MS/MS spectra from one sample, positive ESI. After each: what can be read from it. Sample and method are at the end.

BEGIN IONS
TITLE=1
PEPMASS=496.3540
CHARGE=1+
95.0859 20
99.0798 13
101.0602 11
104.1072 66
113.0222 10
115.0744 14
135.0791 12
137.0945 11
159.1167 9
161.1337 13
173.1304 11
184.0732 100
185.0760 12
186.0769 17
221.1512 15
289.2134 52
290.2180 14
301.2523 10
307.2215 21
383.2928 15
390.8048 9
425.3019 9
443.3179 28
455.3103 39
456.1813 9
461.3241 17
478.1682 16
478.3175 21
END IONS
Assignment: Small ions: 159.1167 C12H15+, 104.1072 C5H14NO+, 101.0602 C5H9O2+, 95.0859 C7H11+. Possible markers: 104.1072 (choline).

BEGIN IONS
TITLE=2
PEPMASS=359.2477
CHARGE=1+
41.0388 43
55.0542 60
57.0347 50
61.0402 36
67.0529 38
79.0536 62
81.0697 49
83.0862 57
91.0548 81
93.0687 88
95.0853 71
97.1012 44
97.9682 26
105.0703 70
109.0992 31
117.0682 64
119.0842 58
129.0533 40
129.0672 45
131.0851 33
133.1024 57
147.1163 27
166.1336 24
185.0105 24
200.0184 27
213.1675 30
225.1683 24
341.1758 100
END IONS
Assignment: Small ions: 147.1163 C11H15+, 131.0851 C10H11+, 105.0703 C8H9+, 97.1012 C7H13+, 95.0853 C7H11+, 91.0548 C7H7+, 83.0862 C6H11+, 81.0697 C6H9+, 79.0536 C6H7+, 55.0542 C4H7+, 41.0388 C3H5+. Possible markers: 91.0548 (benzyl or tropylium).

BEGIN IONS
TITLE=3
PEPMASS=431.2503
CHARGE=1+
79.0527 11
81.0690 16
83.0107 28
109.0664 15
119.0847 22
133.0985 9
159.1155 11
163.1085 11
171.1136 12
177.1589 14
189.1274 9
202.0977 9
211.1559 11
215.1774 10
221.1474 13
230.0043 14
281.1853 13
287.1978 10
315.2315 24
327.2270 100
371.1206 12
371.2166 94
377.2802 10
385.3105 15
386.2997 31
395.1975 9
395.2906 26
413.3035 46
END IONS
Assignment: Unknown.

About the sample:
Organism or sample type: Homo sapiens
MS platform: 6545 Q-TOF LC/MS
Study: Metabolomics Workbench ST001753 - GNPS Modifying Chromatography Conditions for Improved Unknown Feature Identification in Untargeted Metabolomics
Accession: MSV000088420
